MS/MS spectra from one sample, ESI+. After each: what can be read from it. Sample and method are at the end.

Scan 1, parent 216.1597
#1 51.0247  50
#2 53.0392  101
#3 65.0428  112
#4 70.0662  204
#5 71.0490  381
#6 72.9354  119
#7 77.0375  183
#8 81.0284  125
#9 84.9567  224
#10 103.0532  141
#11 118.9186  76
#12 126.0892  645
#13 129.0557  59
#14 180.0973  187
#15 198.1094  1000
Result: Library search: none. No formula scored well. Low-mass fragments fit 70.0662 C4H8N+, 53.0392 C4H5+. Often a marker: 70.0662 (proline immonium); isomers are possible. RT = 1126 s

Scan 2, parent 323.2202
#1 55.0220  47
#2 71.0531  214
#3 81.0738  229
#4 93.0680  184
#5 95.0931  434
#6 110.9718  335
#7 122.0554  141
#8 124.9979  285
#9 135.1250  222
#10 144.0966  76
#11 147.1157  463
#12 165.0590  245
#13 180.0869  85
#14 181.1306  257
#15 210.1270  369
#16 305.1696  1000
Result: Tentative composition C19H31O4+. The call may need more than this one scan. RT = 1124 s

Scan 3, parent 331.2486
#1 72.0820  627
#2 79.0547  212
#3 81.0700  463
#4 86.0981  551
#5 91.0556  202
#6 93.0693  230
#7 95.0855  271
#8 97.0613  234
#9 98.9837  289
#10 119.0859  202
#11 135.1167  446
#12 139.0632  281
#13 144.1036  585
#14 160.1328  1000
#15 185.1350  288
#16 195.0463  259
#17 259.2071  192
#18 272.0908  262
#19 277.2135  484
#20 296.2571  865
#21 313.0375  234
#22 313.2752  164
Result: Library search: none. No formula scored well. Low-mass fragments fit 119.0859 C9H11+, 95.0855 C7H11+, 81.0700 C6H9+, 79.0547 C6H7+, 72.0820 C4H10N+. RT = 1120 s

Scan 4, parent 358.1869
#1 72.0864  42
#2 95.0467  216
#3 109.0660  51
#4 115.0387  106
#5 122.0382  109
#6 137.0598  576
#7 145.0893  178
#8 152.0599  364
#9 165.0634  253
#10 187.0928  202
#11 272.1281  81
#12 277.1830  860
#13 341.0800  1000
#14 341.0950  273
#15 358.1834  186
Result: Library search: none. No formula scored well. Low-mass fragments fit 115.0387 C5H7O3+, 109.0660 C7H9O+. RT = 1126 s

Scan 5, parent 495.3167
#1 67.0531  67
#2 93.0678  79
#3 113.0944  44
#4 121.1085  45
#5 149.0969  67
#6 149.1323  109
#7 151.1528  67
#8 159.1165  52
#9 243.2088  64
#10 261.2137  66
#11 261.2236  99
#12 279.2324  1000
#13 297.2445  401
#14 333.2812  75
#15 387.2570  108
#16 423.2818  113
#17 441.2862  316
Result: Tentative composition C24H47O10+. RT = 1125 s

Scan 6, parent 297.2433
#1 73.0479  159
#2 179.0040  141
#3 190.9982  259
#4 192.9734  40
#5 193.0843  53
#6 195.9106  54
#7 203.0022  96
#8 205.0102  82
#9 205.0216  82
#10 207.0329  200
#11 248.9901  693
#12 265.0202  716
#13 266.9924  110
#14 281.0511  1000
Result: Likely siloxane background ion. RT = 1120 s

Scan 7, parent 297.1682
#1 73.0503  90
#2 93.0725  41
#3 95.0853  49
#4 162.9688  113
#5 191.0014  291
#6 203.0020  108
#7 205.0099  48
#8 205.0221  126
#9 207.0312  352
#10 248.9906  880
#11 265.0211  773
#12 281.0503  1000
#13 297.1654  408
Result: Likely siloxane background ion. RT = 1122 s

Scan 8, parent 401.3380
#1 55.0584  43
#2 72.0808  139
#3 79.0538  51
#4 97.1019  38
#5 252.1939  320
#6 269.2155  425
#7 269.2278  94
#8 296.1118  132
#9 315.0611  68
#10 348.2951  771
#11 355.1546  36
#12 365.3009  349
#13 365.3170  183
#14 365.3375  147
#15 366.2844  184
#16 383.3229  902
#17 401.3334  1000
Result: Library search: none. No formula scored well. Neutral losses: 2 H2O to 365.3170. Low-mass fragments fit 79.0538 C6H7+, 72.0808 C4H10N+. RT = 1112 s

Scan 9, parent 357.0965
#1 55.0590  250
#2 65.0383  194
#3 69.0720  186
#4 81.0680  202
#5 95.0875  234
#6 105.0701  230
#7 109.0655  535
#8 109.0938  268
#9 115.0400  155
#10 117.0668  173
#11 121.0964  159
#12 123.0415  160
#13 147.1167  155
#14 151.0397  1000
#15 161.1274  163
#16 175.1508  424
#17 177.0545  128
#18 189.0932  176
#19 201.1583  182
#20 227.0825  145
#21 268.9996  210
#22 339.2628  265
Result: Tentative composition C19H17O7+. RT = 1123 s

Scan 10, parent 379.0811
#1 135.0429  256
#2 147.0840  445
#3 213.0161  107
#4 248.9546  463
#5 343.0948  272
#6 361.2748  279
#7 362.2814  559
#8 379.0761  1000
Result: Tentative composition C19H16NaO7+. Another ion of the same compound would help confirm this. RT = 1122 s

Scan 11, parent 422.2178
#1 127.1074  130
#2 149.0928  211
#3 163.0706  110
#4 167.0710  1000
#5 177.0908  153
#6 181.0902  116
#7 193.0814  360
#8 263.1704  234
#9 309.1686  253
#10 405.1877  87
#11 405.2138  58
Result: Tentative composition C22H32NO7+. RT = 1119 s.
Ranked candidates for C22H28O7 [M+NH4]+: COc1cc(CCC(=O)CC(O)CCc2cc(OC)c(O)c(OC)c2)ccc1O: 0.13 | other: 0.87
Annotated peaks: 167.0710 = C9H11O3+ | 177.0908 = C11H13O2+ | 309.1686 = C17H25O5+ loss of C5H7NO2

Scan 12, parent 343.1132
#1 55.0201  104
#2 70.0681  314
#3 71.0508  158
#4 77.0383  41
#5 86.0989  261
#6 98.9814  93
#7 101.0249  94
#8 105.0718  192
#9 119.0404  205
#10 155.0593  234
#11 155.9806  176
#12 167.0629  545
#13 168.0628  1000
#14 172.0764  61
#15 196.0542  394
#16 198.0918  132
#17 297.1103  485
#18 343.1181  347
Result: Tentative composition C17H16N3O5+. What was isolated is the M+1 isotope of that ion. RT = 1115 s

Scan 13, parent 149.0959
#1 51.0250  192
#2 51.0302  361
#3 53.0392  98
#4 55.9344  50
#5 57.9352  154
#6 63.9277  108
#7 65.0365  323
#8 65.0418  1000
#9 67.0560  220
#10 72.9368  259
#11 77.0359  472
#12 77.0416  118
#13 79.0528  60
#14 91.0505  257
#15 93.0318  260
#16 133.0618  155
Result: C10H13O+; most likely C10H12O as [M+H]+. No structure assigned. Much of the strong signal is not assigned to this ion. RT = 1114 s

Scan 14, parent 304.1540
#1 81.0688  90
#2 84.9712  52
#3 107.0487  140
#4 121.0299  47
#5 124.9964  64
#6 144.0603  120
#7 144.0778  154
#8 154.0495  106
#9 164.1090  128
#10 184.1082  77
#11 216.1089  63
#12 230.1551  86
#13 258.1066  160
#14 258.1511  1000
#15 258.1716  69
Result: C17H22NO4+; most likely C17H21NO4 as [M+H]+. No structure assigned. RT = 1129 s

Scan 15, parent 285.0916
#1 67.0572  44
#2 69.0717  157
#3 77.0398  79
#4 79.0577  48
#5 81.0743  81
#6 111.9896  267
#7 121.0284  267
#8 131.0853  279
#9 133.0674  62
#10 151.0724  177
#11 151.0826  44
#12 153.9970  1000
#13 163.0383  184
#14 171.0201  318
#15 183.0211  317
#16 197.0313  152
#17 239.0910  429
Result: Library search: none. No formula scored well. Low-mass fragments fit 131.0853 C10H11+, 77.0398 C6H5+. RT = 1120 s

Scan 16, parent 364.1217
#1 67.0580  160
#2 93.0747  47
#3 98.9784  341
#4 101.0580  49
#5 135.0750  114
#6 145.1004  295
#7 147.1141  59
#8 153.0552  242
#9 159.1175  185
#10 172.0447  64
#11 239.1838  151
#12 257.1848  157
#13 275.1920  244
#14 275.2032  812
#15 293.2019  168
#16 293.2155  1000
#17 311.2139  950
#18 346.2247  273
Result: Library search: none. No formula scored well. Low-mass fragments fit 159.1175 C12H15+, 153.0552 C8H9O3+. RT = 1127 s

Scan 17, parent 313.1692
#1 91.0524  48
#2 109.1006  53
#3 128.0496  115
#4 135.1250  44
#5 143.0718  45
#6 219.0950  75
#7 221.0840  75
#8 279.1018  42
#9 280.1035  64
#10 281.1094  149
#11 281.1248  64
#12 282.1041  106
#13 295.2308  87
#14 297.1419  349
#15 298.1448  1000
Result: C22H21N2+; most likely C22H20N2 as [M+H]+. No structure assigned. RT = 1123 s.
Annotated peaks: 109.1006 = C8H13+ | 128.0496 = C9H6N+ loss of C13H15N | 298.1448 = C21H18N2+•

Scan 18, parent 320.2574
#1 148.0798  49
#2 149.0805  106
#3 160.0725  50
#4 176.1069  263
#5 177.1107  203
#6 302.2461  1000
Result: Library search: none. Formula candidates: C20H34NO2+ 0.94. If right, neutral C20H33NO2, [M+H]+. Assuming C20H34NO2+: fragment formulas: 302.2461 C20H32NO+, 176.1069 C11H14NO+. Neutral losses: H2O to 302.2461. RT = 1126 s

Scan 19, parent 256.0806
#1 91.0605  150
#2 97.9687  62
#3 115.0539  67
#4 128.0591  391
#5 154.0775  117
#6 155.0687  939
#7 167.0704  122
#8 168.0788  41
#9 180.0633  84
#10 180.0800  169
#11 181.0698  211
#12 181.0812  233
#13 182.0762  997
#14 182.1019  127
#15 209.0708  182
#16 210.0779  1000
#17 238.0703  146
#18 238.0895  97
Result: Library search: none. No formula scored well. Neutral losses: H2O to 238.0703. Low-mass fragments fit 115.0539 C9H7+. RT = 1128 s

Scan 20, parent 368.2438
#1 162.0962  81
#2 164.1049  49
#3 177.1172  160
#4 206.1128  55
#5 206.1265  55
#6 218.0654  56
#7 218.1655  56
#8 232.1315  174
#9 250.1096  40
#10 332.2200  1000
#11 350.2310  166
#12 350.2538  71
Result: Tentative composition C20H34NO5+. A better scan would help confirm this. RT = 1118 s.
Annotated peaks: 332.2200 = C20H30NO3+ loss of 2 H2O | 350.2310 = C20H32NO4+ loss of H2O

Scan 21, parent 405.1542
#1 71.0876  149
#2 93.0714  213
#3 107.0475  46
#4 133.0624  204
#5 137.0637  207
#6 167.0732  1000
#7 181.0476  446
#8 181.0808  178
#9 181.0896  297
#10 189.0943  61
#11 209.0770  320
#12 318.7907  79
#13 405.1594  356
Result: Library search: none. Formula candidates: C20H23F2N4OS+ 0.88. If right, neutral C20H22F2N4OS, [M+H]+. Assuming C20H23F2N4OS+: main product ions: 189.0943 C7H11F2N4+, 181.0476 C10H10FS+, 93.0714 C4H10FO+. RT = 1116 s

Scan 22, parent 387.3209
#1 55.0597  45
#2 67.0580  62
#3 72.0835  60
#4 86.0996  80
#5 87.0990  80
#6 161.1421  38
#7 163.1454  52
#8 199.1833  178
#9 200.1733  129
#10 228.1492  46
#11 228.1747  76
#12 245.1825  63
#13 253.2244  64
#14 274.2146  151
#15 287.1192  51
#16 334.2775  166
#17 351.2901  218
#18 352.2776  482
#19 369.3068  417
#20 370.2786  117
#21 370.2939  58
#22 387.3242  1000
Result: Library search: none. No formula scored well. Neutral losses: NH3 to 370.2939. RT = 1127 s

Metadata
Source given for the study: vinegar
MS platform: Agilent 5977B,  TripleTOF5600
Sample: material: commercial vinegar
Data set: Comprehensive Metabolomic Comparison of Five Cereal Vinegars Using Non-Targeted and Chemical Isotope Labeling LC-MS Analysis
Keywords: GC-MS, LC-MS
MassIVE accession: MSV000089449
